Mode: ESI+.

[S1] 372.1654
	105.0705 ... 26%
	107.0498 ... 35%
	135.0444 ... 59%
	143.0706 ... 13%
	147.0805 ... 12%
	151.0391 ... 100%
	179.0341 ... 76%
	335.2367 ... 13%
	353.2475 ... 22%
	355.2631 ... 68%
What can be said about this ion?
Small ions: 107.0498 C7H7O+, 105.0705 C8H9+. RT = 488 s

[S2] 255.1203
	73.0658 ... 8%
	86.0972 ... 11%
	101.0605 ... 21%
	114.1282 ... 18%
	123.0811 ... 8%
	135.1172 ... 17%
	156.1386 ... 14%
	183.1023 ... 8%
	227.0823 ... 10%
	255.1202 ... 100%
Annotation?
Small ions: 101.0605 C5H9O2+. RT = 489 s

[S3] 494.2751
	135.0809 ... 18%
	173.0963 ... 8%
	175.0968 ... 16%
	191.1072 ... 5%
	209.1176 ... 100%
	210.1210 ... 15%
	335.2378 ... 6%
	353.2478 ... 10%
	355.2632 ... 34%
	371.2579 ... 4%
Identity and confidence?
[M+NH4]+ of C26H36O8; a weak lead is CC(=O)CC(O)COCC(O)COc1ccc(C(C)(C)c2ccc(OCC(O)CO)cc2)cc1 or something close to it. (p = 0.51). RT = 489 s.
Assigned peaks: m/z 371.2579 C24H35O3+ | m/z 355.2632 C24H35O2+ | m/z 353.2478 C24H33O2+ | m/z 335.2378 C24H31O+ | m/z 209.1176 C12H17O3+ | m/z 191.1072 C12H15O2+ | m/z 175.0968 C8H15O4+ | m/z 173.0963 C12H13O+ | m/z 135.0809 C9H11O+

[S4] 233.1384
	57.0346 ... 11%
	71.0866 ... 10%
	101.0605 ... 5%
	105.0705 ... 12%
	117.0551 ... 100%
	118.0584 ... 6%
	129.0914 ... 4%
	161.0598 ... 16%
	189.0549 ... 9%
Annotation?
Tentative composition C11H21O5+. (p = 0.77). RT = 489 s.
Assigned peaks: m/z 129.0914 C7H13O2+ | m/z 117.0551 C5H9O3+ | m/z 105.0705 C8H9+ | m/z 101.0605 C5H9O2+ | m/z 71.0866 C5H11+ | m/z 57.0346 C3H5O+

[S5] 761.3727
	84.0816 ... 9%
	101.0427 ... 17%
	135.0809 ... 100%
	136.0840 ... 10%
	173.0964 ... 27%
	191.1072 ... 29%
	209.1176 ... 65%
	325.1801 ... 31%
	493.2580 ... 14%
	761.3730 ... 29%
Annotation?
Small ions: 135.0809 C9H11O+, 84.0816 C5H10N+. RT = 491 s

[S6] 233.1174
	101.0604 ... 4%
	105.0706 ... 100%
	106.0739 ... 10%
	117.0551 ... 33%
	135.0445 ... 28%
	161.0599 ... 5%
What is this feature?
Ion C14H17O3+, likely [M+H]+ of C14H16O3; structure open. (p = 0.77). RT = 492 s.
Assigned peaks: m/z 161.0599 C10H9O2+ | m/z 135.0445 C8H7O2+ | m/z 117.0551 C5H9O3+ | m/z 105.0706 C8H9+ | m/z 101.0604 C5H9O2+

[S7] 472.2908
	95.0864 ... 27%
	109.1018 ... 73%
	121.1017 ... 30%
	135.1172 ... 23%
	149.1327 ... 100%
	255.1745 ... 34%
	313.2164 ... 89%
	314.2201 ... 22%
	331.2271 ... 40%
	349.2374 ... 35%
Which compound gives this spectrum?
Small ions: 149.1327 C11H17+, 135.1172 C10H15+, 121.1017 C9H13+, 109.1018 C8H13+, 95.0864 C7H11+. RT = 494 s

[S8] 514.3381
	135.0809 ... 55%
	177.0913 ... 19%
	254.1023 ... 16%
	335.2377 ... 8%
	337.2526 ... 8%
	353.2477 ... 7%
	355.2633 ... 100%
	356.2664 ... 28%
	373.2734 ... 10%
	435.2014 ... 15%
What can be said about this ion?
Ion C27H48NO8+, likely [M+NH4]+ of C27H44O8; structure open. (p = 0.77). RT = 495 s.
Structure candidates for C27H44O8 [M+NH4]+, most likely first: CC(CCC(=O)OC(=O)C(O)CO)C1CCC2C3C(O)CC4CC(O)CCC4(C)C3CC(O)C12C 7% | CC(CCC(=O)O)C1CCC2C3C(O)CC4CC(OC(=O)OCCO)CCC4(C)C3CC(O)C12C (in silico) 4% | other 89%
Assigned peaks: m/z 373.2734 C24H37O3+ | m/z 355.2633 C24H35O2+ | m/z 353.2477 C24H33O2+ | m/z 337.2526 C24H33O+ | m/z 335.2377 C24H31O+ | m/z 254.1023 C12H16NO5+ | m/z 177.0913 C11H13O2+ | m/z 135.0809 C9H11O+

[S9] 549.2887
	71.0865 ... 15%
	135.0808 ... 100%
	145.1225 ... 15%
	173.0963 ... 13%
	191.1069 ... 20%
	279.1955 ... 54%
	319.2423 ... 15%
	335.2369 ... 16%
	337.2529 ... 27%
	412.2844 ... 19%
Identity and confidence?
Small ions: 135.0808 C9H11O+. RT = 498 s

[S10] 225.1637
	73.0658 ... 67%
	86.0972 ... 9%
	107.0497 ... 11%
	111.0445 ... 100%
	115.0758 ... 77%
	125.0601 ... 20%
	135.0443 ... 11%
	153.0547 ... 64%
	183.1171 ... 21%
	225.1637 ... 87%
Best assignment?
Tentative composition C17H21+. The call may need more than this one scan. Some main peaks are unassigned, so the spectrum may be mixed. RT = 500 s

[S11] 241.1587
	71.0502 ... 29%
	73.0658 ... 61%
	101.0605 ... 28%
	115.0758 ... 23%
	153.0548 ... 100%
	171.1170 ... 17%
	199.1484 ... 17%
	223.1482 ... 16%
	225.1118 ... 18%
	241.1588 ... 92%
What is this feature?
Tentative composition C17H21O+. (p = 0.79). RT = 500 s.
Assigned peaks: m/z 241.1588 precursor | m/z 223.1482 C17H19+ | m/z 199.1484 C15H19+ | m/z 171.1170 C13H15+ | m/z 73.0658 C4H9O+ | m/z 71.0502 C4H7O+

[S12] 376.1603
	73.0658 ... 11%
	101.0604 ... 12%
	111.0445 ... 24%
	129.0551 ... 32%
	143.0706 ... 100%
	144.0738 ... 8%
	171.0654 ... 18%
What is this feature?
Tentative formulas, best first: C16H26NO9+ (score 0.78, explains 75%). The first would be C16H22O9 as [M+NH4]+. Under C16H26NO9+: main product ions: 171.0654 C8H11O4+, 129.0551 C6H9O3+, 111.0445 C6H7O2+, 101.0604 C5H9O2+, 73.0658 C4H9O+. RT = 501 s

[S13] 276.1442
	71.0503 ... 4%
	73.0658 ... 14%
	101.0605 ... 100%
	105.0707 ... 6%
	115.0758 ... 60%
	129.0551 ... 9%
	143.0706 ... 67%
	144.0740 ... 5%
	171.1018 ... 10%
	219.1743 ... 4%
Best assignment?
Tentative composition C12H22NO6+. (p = 0.52). RT = 502 s.
Assigned peaks: m/z 171.1018 C9H15O3+ | m/z 129.0551 C6H9O3+ | m/z 115.0758 C6H11O2+ | m/z 105.0707 C8H9+ | m/z 101.0605 C5H9O2+ | m/z 73.0658 C4H9O+ | m/z 71.0503 C4H7O+

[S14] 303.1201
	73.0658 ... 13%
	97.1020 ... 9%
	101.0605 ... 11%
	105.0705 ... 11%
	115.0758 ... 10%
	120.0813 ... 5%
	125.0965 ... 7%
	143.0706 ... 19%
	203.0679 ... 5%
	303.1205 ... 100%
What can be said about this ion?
Small ions: 125.0965 C8H13O+, 120.0813 C8H10N+, 115.0758 C6H11O2+, 105.0705 C8H9+, 101.0605 C5H9O2+, 97.1020 C7H13+. Commonly read as 120.0813 (phenylalanine immonium), though other structures fit. RT = 502 s

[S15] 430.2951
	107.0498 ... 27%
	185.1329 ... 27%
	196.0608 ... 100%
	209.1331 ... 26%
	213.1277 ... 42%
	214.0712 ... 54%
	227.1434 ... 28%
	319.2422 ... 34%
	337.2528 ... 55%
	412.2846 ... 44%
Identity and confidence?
[M+H-2H2O]+ of C26H43NO6; a weak lead is glycocholic acid, CC(CCC(=O)NCC(=O)O)C1CCC2C3C(O)CC4CC(O)CCC4(C)C3CC(O)C12C or something close to it. (p = 0.69). RT = 503 s.
Structure candidates for C26H43NO6 [M+H-2H2O]+, most likely first: glycocholic acid, CC(CCC(=O)NCC(=O)O)C1CCC2C3C(O)CC4CC(O)CCC4(C)C3CC(O)C12C 16% | glycohyocholic acid, CC(CCC(=O)NCC(=O)O)C1CCC2C3C(O)C(O)C4CC(O)CCC4(C)C3CCC12C 3% | other 81%
Assigned peaks: m/z 412.2846 C26H38NO3+ | m/z 337.2528 C24H33O+ | m/z 319.2422 C24H31+ | m/z 227.1434 C16H19O+ | m/z 213.1277 C15H17O+ | m/z 209.1331 C16H17+ | m/z 196.0608 C9H10NO4+ | m/z 185.1329 C14H17+ | m/z 107.0498 C7H7O+

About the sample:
Species: Fusarium fujikuroi
MS platform: Q Exactive
Material: culture extract
Treatment: conditioned medium of R. solanacearum GMI1000 (ralsolamycin producer)
Medium: high-nitrogen ICI medium (60 mM NH4NO3)
Dataset: Fusarium
Tags: Co-Culture 10% ICI 100% ICI
